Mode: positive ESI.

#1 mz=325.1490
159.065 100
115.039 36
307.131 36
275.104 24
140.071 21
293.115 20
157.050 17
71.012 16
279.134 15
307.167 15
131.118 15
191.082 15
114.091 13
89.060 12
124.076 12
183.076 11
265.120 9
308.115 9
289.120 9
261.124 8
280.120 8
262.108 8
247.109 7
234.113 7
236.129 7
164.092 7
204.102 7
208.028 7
By mass alone: 159.065 C7H11O4+, 140.071 C7H10NO2+, 115.039 C5H7O3+. RT 4.4 min.

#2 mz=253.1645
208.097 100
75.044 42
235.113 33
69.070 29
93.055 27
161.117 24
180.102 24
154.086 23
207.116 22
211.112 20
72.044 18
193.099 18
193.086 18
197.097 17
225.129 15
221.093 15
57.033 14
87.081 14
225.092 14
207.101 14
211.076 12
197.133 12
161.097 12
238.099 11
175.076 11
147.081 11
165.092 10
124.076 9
Fragments: 93.055 C3H9O3+, 75.044 C3H7O2+, 69.070 C5H9+. Ion C11H25O6+, likely [M+H]+ of C11H24O6; structure open. RT 4.3 min.

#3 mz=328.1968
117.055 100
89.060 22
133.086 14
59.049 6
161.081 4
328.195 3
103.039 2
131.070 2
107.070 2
Likely COC(=O)COCCOCCOCCOCCOCCO (C13H26O8, [M+NH4]+). Class: Carboxylic acids and derivatives. Estimated probability 0.72. RT 5.2 min.
Candidates for C13H26O8 [M+NH4]+, with the chance of each: COC(=O)COCCOCCOCCOCCOCCO 0.72 | none of these 0.28

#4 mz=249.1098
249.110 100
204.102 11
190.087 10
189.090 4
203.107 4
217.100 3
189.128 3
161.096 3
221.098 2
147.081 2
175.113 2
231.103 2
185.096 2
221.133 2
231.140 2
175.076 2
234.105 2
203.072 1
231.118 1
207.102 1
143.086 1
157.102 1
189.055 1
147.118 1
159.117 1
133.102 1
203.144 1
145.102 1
Tentative composition C12H18NaO4+. This spectrum alone may not be enough to confirm it. RT 6.8 min.

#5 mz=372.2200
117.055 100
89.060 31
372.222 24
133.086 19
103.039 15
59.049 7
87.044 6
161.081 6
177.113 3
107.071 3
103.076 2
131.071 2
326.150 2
Ranked ion formulas (unconfirmed): C19H34NO4S+ (69% of fragment height). The first would be C19H33NO4S as [M+H]+. Assuming C19H34NO4S+: main product ions: 161.081 C7H13O4+, 117.055 C5H9O3+, 103.039 C4H7O3+, 87.044 C4H7O2+, 59.049 C3H7O+. RT 4.7 min.

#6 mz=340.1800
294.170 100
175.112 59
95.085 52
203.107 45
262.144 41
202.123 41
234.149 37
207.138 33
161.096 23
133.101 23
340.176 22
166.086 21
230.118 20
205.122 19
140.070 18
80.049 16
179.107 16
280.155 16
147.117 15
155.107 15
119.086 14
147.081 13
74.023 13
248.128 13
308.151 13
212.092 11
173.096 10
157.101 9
Likely calcium adduct ion: CaC16H30NO4+. Estimated probability 0.54. RT 7.6 min.

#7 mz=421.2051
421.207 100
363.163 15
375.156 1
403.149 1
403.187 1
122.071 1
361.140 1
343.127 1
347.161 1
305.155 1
[M+Na]+ of C17H34O10; best candidate, uncertain: COC(=O)COCCOCCOCCOCCOCCOCCOCCO. Class: Carboxylic acids and derivatives. This ion alone may not settle the call. Estimated probability 0.65. RT 5.4 min.

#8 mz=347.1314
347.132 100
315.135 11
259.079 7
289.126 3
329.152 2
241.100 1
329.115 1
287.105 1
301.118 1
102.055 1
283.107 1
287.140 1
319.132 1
Tentative composition C13H24NaO9+. This ion alone may not settle the call. RT 4.3 min.

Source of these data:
Source given for the study: environmental samples
MS platform: Q Exactive
Preparation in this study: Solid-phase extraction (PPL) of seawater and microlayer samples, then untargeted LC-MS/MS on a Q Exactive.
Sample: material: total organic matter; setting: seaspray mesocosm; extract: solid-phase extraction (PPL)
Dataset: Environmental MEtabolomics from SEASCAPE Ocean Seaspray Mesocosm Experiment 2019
